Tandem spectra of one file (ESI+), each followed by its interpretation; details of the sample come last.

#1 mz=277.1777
81.0700 [5] [C6H9+] / 95.0853 [4] [C7H11+] / 97.0648 [12] [C6H9O+] / 107.0854 [3] [C8H11+] / 109.0647 [25] [C7H9O+] / 111.0806 [4] [C7H11O+] / 121.0645 [3] [C8H9O+] / 121.1010 [30] [C9H13+] / 123.0803 [42] [C8H11O+] / 124.0835 [4] / 135.1168 [4] [C10H15+] / 139.1117 [10] [C9H15O+] / 149.0960 [5] [C10H13O+] / 167.1062 [5] [C10H15O2+] / 173.1327 [10] [C13H17+] / 213.1634 [21] [C16H21+ (loss of CH2O2 + H2O)] / 213.9228 [4] / 214.1662 [5] / 231.1741 [59] [C16H23O+ (loss of CH2O2)] / 232.1780 [12] / 259.1697 [5] [C17H23O2+ (loss of H2O)] / 277.1790 [100] [C17H25O3+ precursor]
Assignment: [M+H]+ of C17H24O3; best candidate, uncertain: 13-Keto-8(14)-Podocarpen-18-oic acid, CC1(C(=O)O)CCCC2(C)C3CCC(=O)C=C3CCC12. Retention 3.9 min.
Possible structures for C17H24O3 [M+H]+ (probability): 13-Keto-8(14)-Podocarpen-18-oic acid, CC1(C(=O)O)CCCC2(C)C3CCC(=O)C=C3CCC12 0.60; CC1(C(=O)O)CCC2C(CCC3=CC(=O)CCC32C)C1 0.04; CC(C)=C1CC(C)(C(=O)O)C23CCCC12CC(=O)CC3 0.03; none of these 0.33

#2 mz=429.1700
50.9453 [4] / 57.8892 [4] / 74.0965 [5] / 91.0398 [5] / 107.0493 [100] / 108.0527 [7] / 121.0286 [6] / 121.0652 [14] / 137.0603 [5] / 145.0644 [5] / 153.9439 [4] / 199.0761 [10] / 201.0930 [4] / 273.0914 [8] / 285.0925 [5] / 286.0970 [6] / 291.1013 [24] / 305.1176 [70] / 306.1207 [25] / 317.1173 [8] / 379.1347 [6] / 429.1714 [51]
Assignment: Low-mass fragments fit 121.0652 C8H9O+. Retention 3.6 min.

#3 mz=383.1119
79.9828 [6] / 107.0854 [7] [C8H11+] / 167.1060 [6] / 179.1136 [6] / 239.0719 [5] / 277.0862 [9] [C18H13O3+] / 280.0703 [7] / 293.0798 [8] [C18H13O4+ (loss of C3H6O3)] / 305.0800 [44] [C19H13O4+ (loss of C2H6O3)] / 307.0960 [7] [C19H15O4+ (loss of C2H4O3)] / 383.1118 [100] [C21H19O7+ precursor]
Assignment: Tentative composition C21H19O7+. Retention 3.9 min.
Possible structures for C21H18O7 [M+H]+ (probability): COc1cccc2c1C(=O)c1c(cc3c(c1O)C(O)CC(O)(C(C)=O)C3)C2=O 0.20; Resomycin A, COC(=O)C1c2cc3c(c(O)c2CCC1(C)O)C(=O)c1c(O)cccc1C3=O 0.10; COc1ccc2c(c1)C(=O)c1c(cc3c(c1O)C(O)CC(O)(C(C)=O)C3)C2=O 0.05; none of these 0.65

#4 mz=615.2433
121.0285 [3] / 151.0388 [3] / 153.0549 [22] [C8H9O3+] / 167.0703 [3] / 181.0498 [29] [C9H9O4+] / 193.0493 [3] / 225.0751 [5] [C11H13O5+] / 240.0779 [3] / 253.0853 [10] [C16H13O3+] / 253.1221 [4] / 281.1167 [4] [C18H17O3+] / 299.1271 [9] [C18H19O4+] / 309.1098 [3] / 313.1055 [9] [C18H17O5+] / 327.1224 [46] [C19H19O5+] / 328.1272 [9] / 331.1524 [4] / 341.1386 [5] [C20H21O5+] / 359.1492 [100] [C20H23O6+] / 360.1528 [21] / 371.1486 [4] [C21H23O6+] / 389.1624 [3]
Assignment: Tentative composition C32H39O12+. Retention 3.4 min.

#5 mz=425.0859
90.9768 [5] / 123.0439 [17] [C7H7O2+] / 147.0444 [6] [C9H7O2+] / 151.0391 [3] / 273.0390 [100] [C14H9O6+] / 274.0428 [14] / 285.0396 [8] [C15H9O6+] / 303.0513 [2]
Assignment: [M+H]+ of C22H16O9; a weak lead is O=c1oc2cc(O)c3c(c2c2cc(O)c(O)cc12)OC(c1ccc(O)c(O)c1)C(O)C3 or something close to it. Likely class: Flavonoids. Retention 3.5 min.
Possible structures for C22H16O9 [M+H]+ (probability): O=c1oc2cc(O)c3c(c2c2cc(O)c(O)cc12)OC(c1ccc(O)c(O)c1)C(O)C3 0.35; none of these 0.65

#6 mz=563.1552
67.9426 [5] / 135.0442 [8] [C8H7O2+] / 163.0392 [36] [C9H7O3+] / 164.0408 [6] / 211.0753 [10] [C14H11O2+] / 217.0502 [100] [C12H9O4+] / 218.0537 [5] / 227.0704 [24] [C14H11O3+] / 228.0745 [7] / 239.0699 [8] [C15H11O3+] / 249.0911 [26] [C17H13O2+] / 255.0653 [59] [C15H11O4+] / 256.0702 [7] / 391.1317 [5] [C27H19O3+] / 425.0958 [6] / 435.1261 [7] / 453.1307 [6] [C28H21O6+] / 527.1348 [19] [C30H23O9+ (loss of 2 H2O)] / 528.1368 [6] / 545.1452 [41] [C30H25O10+ (loss of H2O)] / 546.1512 [9] / 563.1549 [77] [C30H27O11+ precursor]
Assignment: Tentative composition C30H27O11+. Retention 4.2 min.
Possible structures for C30H26O11 [M+H]+ (probability): Oc1ccc(C2Oc3c(cc(C4c5ccc(O)c(O)c5OC(c5ccc(O)cc5)C4O)c(O)c3O)C(O)C2O)cc1 0.21; Oc1ccc(C2Oc3c(O)c(O)cc(C4c5ccc(O)c(O)c5OC(c5ccc(O)cc5)C4O)c3C(O)C2O)cc1 0.05; Oc1ccc2c(c1)OC(c1ccc(O)c(O)c1)C(O)C2c1cc2c(cc1O)OC(c1ccc(O)c(O)c1)C(O)C2O 0.05; none of these 0.69

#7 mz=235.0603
57.0703 [2] / 58.0658 [1] / 84.9598 [2] / 88.0216 [3] / 91.9273 [2] / 105.0700 [3] [C8H9+] / 107.0857 [2] / 161.0957 [2] / 177.0548 [2] [C10H9O3+ (loss of C2H2O2)] / 179.1067 [7] / 192.0413 [9] [C10H8O4+•] / 210.9499 [3] / 220.0368 [50] [C11H8O5+•] / 221.0397 [7] / 235.0601 [100] [C12H11O5+ precursor]
Assignment: Tentative composition C12H11O5+. Retention 3.5 min.
Possible structures for C12H10O5 [M+H]+ (probability): 8-methoxy-6-methyl-4-oxochromene-2-carboxylic acid, COc1cc(C)cc2c(=O)cc(C(=O)O)oc12 0.08; 8-hydroxy-5,6-dimethoxynaphthalene-1,4-dione, COc1cc(O)c2c(c1OC)C(=O)C=CC2=O 0.07; 7-hydroxy-5-methoxy-2-methyl-4-oxochromene-3-carbaldehyde, COc1cc(O)cc2oc(C)c(C=O)c(=O)c12 0.04; 5-hydroxy-6,7-dimethoxynaphthalene-1,4-dione, COc1cc2c(c(O)c1OC)C(=O)C=CC2=O 0.03; none of these 0.78

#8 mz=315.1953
60.0450 [7] / 74.0963 [6] / 195.1154 [8] / 211.1468 [5] / 232.9270 [24] / 251.1790 [29] [C19H23+ (loss of CH2O2 + H2O)] / 268.0970 [10] / 269.1901 [56] [C19H25O+ (loss of CH2O2)] / 297.1835 [100] [C20H25O2+ (loss of H2O)] / 298.1884 [11] / 303.3395 [6] / 315.1962 [30] [C20H27O3+ precursor]
Assignment: Composition C20H27O3+; not identified further. This scan alone may not settle the call. Retention 3.9 min.
Possible structures (probability): CC(C)(O)c1ccc2c(c1)C(O)CC1C(C)(C(=O)O)CCCC21C as [M+H-H2O]+ 0.25; 15-Hydroxy-6-en-dehydroabietic acid, CC(C)(O)c1ccc2c(c1)C=CC1C(C)(C(=O)O)CCCC21C as [M+H]+ 0.03; CC(C)(O)c1ccc2c(c1)CCC1C(C)(C(=O)O)CCC(O)C21C as [M+H-H2O]+ 0.03; none of these 0.69

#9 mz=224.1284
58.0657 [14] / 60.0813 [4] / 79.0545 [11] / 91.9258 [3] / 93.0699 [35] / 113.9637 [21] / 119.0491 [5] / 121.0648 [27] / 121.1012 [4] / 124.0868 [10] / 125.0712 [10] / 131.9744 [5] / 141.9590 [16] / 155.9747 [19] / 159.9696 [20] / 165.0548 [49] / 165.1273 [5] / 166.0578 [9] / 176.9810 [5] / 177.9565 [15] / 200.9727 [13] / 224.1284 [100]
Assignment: Composition C12H18NO3+; not identified further. Retention 3.5 min.

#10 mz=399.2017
57.0340 [3] / 69.0339 [4] [C4H5O+] / 81.0337 [5] [C5H5O+] / 91.0543 [6] [C7H7+] / 99.0441 [6] [C5H7O2+] / 105.0700 [4] [C8H9+] / 117.0546 [4] / 135.0440 [13] [C8H7O2+] / 135.0647 [3] / 149.0598 [39] [C9H9O2+] / 150.0632 [4] / 163.0754 [9] [C10H11O2+] / 201.1274 [4] / 219.1387 [3] / 247.1328 [100] [C15H19O3+] / 248.1362 [17] / 265.1432 [52] [C15H21O4+] / 266.1465 [10] / 363.1819 [4] [C20H27O6+ (loss of 2 H2O)] / 381.1906 [3]
Assignment: Tentative composition C20H31O8+. Likely class: Prenol lipids. Retention 3.4 min.

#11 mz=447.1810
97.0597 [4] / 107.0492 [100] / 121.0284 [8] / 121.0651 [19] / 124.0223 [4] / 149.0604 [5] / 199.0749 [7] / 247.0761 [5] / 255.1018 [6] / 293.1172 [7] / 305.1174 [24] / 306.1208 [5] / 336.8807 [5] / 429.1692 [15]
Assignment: Neutral losses: H2O to 429.1692. Candidate ion formulas, none certain: C27H27O6+, score 0.60; C28H23N4O2+, score 0.30. Under C27H27O6+: fragment formulas: 429.1692 C27H25O5+, 305.1174 C20H17O3+, 293.1172 C19H17O3+, 255.1018 C16H15O3+, 247.0761 C17H11O2+, 199.0749 C13H11O2+, 149.0604 C9H9O2+, 121.0651 C8H9O+, 121.0284 C7H5O2+, 107.0492 C7H7O+. Retention 3.6 min.

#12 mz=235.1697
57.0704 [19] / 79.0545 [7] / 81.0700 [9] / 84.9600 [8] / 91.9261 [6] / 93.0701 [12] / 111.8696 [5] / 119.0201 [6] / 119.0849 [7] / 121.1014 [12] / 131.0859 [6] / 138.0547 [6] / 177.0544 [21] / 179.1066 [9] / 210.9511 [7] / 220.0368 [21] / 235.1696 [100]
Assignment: Tentative composition C15H23O2+. Retention 3.6 min.

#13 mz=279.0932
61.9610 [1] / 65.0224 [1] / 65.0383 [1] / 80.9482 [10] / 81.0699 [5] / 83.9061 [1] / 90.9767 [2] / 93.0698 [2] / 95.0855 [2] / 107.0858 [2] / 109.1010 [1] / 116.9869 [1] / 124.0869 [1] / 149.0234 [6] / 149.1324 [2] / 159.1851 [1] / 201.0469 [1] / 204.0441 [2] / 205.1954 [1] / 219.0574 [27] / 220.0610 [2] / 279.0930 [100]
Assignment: Composition C18H16OP+; not identified further. Retention 4.1 min.

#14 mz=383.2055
57.0340 [4] / 69.0339 [19] [C4H5O+] / 81.0337 [10] [C5H5O+] / 81.0703 [4] [C6H9+] / 91.0543 [43] [C7H7+] / 99.0440 [35] [C5H7O2+] / 105.0699 [100] [C8H9+] / 106.0735 [10] / 117.0545 [5] [C5H9O3+] / 119.0856 [43] [C9H11+] / 133.0648 [56] [C9H9O+] / 133.1014 [13] [C10H13+] / 134.0681 [4] / 135.0651 [12] [C5H11O4+] / 151.0755 [5] [C9H11O2+] / 175.1483 [20] [C13H19+] / 203.1437 [7] [C14H19O+] / 213.1279 [13] / 231.1382 [22] [C15H19O2+] / 249.1484 [4] [C15H21O3+] / 347.1866 [25] [C20H27O5+ (loss of 2 H2O)] / 348.1896 [4]
Assignment: Tentative composition C20H31O7+. This ion alone may not settle the call. Retention 3.7 min.

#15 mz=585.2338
111.0440 [4] / 121.0283 [4] [C7H5O2+] / 125.0598 [4] [C7H9O2+] / 151.0390 [38] [C8H7O3+] / 153.0547 [25] [C8H9O3+] / 253.0851 [9] [C16H13O3+] / 253.1223 [6] [C17H17O2+] / 281.1171 [5] [C18H17O3+] / 283.0954 [3] / 299.1270 [8] [C18H19O4+] / 309.1113 [4] [C19H17O4+] / 310.1192 [3] / 313.1061 [9] [C18H17O5+] / 313.1426 [5] [C19H21O4+] / 327.1223 [47] [C19H19O5+] / 328.1266 [11] / 331.1540 [4] [C19H23O5+] / 341.1380 [6] [C20H21O5+] / 359.1489 [100] [C20H23O6+] / 360.1523 [22] / 371.1485 [4] [C21H23O6+] / 372.1553 [3]
Assignment: C31H37O11+; most likely C31H36O11 as [M+H]+. No structure assigned. Retention 3.4 min.
Possible structures for C31H36O11 [M+H]+ (probability): COc1cc(C(=O)C(CO)Oc2c(OC)cc(C3Oc4c(OC)cc(CCCO)cc4C3CO)cc2OC)ccc1O (in silico) 0.17; COC1=CC2(C=C(OC)C1=O)C(CO)C(c1ccc(O)c(OC)c1)OC2C(CO)Oc1ccc(C=CCO)cc1OC 0.03; none of these 0.80

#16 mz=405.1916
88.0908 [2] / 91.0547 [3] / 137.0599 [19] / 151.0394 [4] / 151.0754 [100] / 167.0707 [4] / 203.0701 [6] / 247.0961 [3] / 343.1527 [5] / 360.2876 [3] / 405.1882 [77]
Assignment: Candidate ion formulas, none certain: C22H29O7+, score 0.42. Retention 3.6 min.

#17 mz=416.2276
69.0338 [19] [C4H5O+] / 81.0337 [42] [C5H5O+] / 91.0543 [11] [C7H7+] / 99.0441 [32] [C5H7O2+] / 105.0700 [10] [C8H9+] / 131.0856 [3] / 135.0437 [14] [C8H7O2+] / 149.0597 [48] [C9H9O2+] / 163.0758 [11] [C10H11O2+] / 167.0708 [15] [C9H11O3+] / 181.0494 [4] [C9H9O4+] / 201.1264 [17] [C14H17O+] / 219.1375 [12] [C14H19O2+] / 229.1226 [4] / 247.1329 [100] / 248.1369 [16] / 265.1430 [38] [C15H21O4+] / 266.1469 [10] / 345.1696 [12] [C20H25O5+ (loss of H9NO3)] / 363.1806 [59] [C20H27O6+ (loss of 2 H2O + NH3)] / 364.1842 [15] / 381.1922 [3]
Assignment: Tentative composition C20H34NO8+. Retention 3.3 min.

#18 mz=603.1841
74.0478 [5] / 77.0904 [5] / 91.0528 [6] / 110.9989 [5] / 151.0378 [6] / 191.0701 [7] [C11H11O3+] / 201.0523 [14] [C10H10NaO3+] / 214.1819 [6] / 372.2071 [6] / 388.1503 [6] / 393.0941 [30] [C20H18NaO7+] / 408.1180 [100] [C21H21NaO7+•] / 409.1225 [33] / 603.1842 [72] [C31H32NaO11+ precursor]
Assignment: C31H32NaO11+; most likely C31H32O11 as [M+Na]+. No structure assigned. Likely class: 2-arylbenzofuran flavonoids. This scan alone may not settle the call. Retention 3.7 min.
Possible structures for C31H32O11 [M+Na]+ (probability): COc1cc(C(=O)C(CO)Oc2c(OC)cc(C3Oc4c(OC)cc(C=CC=O)cc4C3CO)cc2OC)ccc1O (in silico) 0.15; none of these 0.85

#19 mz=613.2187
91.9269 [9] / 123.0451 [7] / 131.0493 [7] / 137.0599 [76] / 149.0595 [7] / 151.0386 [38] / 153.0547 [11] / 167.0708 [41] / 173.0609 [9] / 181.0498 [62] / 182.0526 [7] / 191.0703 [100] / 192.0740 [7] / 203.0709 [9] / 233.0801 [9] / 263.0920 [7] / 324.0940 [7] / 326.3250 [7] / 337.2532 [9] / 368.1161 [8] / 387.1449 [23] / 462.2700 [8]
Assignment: Tentative composition C32H35O12+. The selected precursor is its M+2 isotope peak. Retention 3.7 min.

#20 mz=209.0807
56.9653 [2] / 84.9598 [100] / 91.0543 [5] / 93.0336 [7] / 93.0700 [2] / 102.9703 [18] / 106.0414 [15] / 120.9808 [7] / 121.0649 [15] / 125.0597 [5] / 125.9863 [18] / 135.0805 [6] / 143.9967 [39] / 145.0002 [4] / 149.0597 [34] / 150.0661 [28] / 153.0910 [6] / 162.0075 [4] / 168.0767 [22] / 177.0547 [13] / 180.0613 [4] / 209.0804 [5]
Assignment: Composition C11H13O4+; not identified further. Some main peaks are unassigned, so the spectrum may be mixed. Retention 3.4 min.

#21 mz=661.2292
107.0495 [6] [C7H7O+] / 114.8730 [4] / 123.0439 [21] [C7H7O2+] / 131.0491 [6] [C9H7O+] / 137.0594 [13] [C8H9O2+] / 139.0384 [7] [C7H7O3+] / 151.0391 [77] [C8H7O3+] / 153.0184 [19] [C7H5O4+] / 165.0553 [5] [C9H9O3+] / 167.0702 [6] [C9H11O3+] / 177.0912 [6] [C11H13O2+] / 181.0492 [22] [C9H9O4+] / 181.0851 [4] [C10H13O3+] / 183.0653 [4] [C9H11O4+] / 191.0702 [5] [C11H11O3+] / 205.0857 [18] [C12H13O3+] / 285.0746 [6] [C16H13O5+] / 303.0851 [100] [C16H15O6+] / 304.0873 [7] / 359.1484 [72] [C20H23O6+] / 360.1532 [8] / 543.1918 [4]
Assignment: Tentative composition C36H37O12+. Retention 3.5 min.

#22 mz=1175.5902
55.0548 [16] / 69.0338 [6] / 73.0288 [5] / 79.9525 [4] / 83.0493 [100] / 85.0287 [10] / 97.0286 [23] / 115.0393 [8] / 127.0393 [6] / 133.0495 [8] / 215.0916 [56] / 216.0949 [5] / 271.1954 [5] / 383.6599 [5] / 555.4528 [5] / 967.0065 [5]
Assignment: Low-mass fragments fit 127.0393 C6H7O3+, 115.0393 C5H7O3+, 97.0286 C5H5O2+, 85.0287 C4H5O2+, 83.0493 C5H7O+, 73.0288 C3H5O2+, 69.0338 C4H5O+, 55.0548 C4H7+. Retention 3.4 min.

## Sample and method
Species: Mus musculus
Mass spectrometer: Q Exactive
Study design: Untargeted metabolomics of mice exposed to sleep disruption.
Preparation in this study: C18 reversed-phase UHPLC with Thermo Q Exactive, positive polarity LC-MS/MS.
Treatment: sleep disruption (group not specified)
Strain: C57BL/6N
Method: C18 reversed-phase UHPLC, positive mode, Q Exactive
Dataset: ONR MouseStudy
Accession: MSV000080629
